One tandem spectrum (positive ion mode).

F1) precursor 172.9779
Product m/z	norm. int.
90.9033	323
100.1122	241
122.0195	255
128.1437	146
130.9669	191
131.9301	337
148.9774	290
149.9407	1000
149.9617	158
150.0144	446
Reads as inorganic or metal-containing ion. (p = 0.80). Retention 590 s.

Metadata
Sample origin: Rattus norvegicus
Mass spectrometer: Q Exactive
This injection: time: baseline; sex: male
Study: Nicotine Feeding Response Metabolomics
Keywords: nicotine, untargetted metabolomics
